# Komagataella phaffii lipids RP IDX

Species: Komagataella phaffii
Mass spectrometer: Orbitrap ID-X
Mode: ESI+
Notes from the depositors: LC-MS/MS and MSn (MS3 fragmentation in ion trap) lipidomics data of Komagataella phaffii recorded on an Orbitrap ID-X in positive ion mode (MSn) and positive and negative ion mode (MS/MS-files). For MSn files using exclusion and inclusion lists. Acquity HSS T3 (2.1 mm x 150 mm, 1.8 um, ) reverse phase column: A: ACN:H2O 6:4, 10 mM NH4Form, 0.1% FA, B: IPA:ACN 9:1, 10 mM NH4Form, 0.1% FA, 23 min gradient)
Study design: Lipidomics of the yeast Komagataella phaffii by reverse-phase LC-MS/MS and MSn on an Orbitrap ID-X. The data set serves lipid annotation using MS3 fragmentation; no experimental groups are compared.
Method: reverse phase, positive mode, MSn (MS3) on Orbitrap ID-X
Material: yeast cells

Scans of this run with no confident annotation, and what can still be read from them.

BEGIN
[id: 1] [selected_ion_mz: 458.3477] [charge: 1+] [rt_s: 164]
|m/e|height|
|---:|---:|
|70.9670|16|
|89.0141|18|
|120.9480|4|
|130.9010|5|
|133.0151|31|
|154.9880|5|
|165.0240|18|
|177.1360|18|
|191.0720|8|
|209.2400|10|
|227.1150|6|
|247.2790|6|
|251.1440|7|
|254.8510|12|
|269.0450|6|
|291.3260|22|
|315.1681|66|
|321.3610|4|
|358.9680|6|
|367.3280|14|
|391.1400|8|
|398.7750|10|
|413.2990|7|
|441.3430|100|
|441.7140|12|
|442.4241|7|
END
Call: The ion is C25H48NO6+. A better scan would help confirm this.

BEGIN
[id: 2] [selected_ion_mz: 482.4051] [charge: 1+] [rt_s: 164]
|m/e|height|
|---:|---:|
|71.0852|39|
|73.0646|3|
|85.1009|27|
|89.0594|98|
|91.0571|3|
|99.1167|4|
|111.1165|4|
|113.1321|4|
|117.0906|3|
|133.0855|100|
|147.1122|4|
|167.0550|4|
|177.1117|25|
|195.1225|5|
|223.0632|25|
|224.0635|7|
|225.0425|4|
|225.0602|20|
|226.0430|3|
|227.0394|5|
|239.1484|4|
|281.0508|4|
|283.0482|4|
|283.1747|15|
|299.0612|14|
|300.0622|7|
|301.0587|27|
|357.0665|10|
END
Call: C25H56NO7+; most likely C25H52O7 as [M+NH4]+. No structure assigned. A better scan would help confirm this.
Chance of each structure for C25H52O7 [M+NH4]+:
  CCCCCCCCCCCCCOCCOCCOCCOCCOCCOCCO 0.27
  CC(C)CCCCCCCCCCOCCOCCOCCOCCOCCOCCO 0.12
  none of these 0.61

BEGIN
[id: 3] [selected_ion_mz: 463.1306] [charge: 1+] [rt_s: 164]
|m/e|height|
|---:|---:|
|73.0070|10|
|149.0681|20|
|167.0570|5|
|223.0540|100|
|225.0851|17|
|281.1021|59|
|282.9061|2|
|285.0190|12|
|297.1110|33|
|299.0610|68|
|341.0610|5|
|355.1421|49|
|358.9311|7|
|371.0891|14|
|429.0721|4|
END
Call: The ion is C23H22F3N2O3S+. A better scan would help confirm this.

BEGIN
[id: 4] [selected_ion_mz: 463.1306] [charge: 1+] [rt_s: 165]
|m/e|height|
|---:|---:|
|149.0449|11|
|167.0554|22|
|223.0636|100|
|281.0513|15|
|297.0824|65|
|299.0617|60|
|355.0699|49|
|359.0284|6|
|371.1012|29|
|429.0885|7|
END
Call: Not annotated.

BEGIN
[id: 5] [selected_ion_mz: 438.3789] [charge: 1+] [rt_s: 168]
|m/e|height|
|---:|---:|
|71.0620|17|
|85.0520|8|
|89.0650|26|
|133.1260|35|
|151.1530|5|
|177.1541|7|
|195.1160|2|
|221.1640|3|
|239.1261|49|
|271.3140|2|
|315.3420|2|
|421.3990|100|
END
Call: The ion is C23H52NO6+. A better scan would help confirm this. Some main peaks are unassigned, so the spectrum may be mixed.

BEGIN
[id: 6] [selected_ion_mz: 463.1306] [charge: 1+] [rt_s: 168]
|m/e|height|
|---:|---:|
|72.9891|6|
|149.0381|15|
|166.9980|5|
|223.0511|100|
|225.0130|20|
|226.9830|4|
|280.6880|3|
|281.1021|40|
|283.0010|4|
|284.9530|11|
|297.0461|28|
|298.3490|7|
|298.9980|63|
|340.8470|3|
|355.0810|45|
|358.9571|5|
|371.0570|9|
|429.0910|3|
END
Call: The ion is C23H22F3N2O3S+. A better scan would help confirm this.

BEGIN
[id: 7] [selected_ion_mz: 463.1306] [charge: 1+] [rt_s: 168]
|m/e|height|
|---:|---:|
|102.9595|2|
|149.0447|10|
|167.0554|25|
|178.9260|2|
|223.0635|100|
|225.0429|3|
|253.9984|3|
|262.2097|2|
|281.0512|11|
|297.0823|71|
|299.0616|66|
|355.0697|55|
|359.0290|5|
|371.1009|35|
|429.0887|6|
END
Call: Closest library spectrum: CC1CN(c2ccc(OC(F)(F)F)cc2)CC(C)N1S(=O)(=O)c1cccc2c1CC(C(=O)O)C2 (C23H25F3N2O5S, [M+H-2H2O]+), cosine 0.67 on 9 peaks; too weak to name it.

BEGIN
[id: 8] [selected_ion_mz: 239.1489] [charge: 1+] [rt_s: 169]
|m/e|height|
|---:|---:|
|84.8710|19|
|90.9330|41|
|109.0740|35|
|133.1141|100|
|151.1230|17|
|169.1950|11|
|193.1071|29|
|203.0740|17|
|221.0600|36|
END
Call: Mass differences fit C2H6O to 193.1071. By mass alone: 151.1230 C9H15N2+.

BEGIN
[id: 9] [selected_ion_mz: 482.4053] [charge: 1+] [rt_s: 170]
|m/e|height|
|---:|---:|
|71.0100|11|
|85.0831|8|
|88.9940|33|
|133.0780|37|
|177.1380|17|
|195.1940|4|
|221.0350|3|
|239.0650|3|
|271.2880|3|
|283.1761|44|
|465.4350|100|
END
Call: The ion is C25H56NO7+. A better scan would help confirm this. Some main peaks are unassigned, so the spectrum may be mixed.

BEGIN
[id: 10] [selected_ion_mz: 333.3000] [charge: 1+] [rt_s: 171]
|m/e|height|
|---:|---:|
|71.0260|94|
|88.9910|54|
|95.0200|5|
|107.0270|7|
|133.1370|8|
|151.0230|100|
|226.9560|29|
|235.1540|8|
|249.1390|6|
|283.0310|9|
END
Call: The ion is C19H41O4+. A better scan would help confirm this. Some main peaks are unassigned, so the spectrum may be mixed.

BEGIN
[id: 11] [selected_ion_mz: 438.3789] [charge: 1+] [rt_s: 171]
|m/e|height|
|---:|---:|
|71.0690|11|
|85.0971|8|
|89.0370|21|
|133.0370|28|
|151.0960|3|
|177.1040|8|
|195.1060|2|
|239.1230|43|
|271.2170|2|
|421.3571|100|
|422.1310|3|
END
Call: The ion is C23H52NO6+. A better scan would help confirm this.

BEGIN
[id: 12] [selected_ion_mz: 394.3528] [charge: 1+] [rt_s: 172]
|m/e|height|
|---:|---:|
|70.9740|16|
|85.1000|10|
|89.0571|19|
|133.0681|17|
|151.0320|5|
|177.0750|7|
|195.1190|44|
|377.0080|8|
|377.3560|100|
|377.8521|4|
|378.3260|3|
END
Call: The ion is C21H48NO5+. A better scan would help confirm this. Some main peaks are unassigned, so the spectrum may be mixed.

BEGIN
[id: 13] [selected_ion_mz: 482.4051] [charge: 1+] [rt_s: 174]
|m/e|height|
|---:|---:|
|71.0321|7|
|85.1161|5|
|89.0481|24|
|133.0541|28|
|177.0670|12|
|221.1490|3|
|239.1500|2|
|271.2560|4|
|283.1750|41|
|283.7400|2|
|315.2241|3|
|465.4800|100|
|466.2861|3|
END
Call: The ion is C25H56NO7+. A better scan would help confirm this. Some main peaks are unassigned, so the spectrum may be mixed.

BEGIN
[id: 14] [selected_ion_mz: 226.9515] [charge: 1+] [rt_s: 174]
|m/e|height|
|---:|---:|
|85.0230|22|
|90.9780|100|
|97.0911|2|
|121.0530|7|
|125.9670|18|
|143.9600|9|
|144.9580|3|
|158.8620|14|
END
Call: Likely inorganic or metal-containing ion.

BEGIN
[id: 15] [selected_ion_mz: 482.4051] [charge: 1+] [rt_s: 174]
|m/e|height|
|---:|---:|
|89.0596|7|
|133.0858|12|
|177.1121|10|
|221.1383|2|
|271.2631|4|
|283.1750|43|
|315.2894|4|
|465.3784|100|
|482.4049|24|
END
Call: Mass differences fit NH3 to 465.3784. Fragments: 465.3784 C25H53O7+, 283.1750 C12H27O7+. C25H56NO7+; most likely C25H52O7 as [M+NH4]+. No structure assigned. Likely class: Organooxygen compounds.
Chance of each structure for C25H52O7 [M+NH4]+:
  CCCCCCCCCCCCCOCCOCCOCCOCCOCCOCCO 0.33
  CC(C)CCCCCCCCCCOCCOCCOCCOCCOCCOCCO 0.15
  none of these 0.52

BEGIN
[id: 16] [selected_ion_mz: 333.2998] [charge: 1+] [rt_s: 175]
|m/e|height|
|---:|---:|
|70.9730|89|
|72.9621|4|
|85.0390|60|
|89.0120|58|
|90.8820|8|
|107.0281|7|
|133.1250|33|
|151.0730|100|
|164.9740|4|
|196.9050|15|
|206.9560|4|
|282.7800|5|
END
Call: The ion is C19H41O4+. A better scan would help confirm this. Some main peaks are unassigned, so the spectrum may be mixed.

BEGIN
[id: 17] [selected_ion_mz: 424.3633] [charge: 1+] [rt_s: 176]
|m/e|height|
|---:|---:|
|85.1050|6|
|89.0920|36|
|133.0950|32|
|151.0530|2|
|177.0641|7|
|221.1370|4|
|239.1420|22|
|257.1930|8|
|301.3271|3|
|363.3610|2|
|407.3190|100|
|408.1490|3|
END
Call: The ion is C22H50NO6+. A better scan would help confirm this. Some main peaks are unassigned, so the spectrum may be mixed.

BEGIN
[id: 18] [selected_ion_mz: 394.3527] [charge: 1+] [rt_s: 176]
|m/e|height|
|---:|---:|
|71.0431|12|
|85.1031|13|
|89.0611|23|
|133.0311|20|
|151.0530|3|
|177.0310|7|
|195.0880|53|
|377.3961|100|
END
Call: The ion is C21H48NO5+. A better scan would help confirm this. Some main peaks are unassigned, so the spectrum may be mixed.

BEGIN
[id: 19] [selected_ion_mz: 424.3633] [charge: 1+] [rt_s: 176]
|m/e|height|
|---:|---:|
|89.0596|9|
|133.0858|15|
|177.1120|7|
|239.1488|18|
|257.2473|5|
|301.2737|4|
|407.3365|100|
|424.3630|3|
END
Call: Mass differences fit NH3 to 407.3365. Main product ions: 407.3365 C22H47O6+, 239.1488 C10H23O6+. [M+NH4]+ of C22H46O6; probably Laureth-5, CCCCCCCCCCCCOCCOCCOCCOCCOCCO or a near isomer. Likely class: Organooxygen compounds.
Chance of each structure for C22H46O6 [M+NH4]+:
  Laureth-5, CCCCCCCCCCCCOCCOCCOCCOCCOCCO 0.75
  CCCCCCCCCCC(C)OCCOCCOCCOCCOCCO 0.04
  none of these 0.21
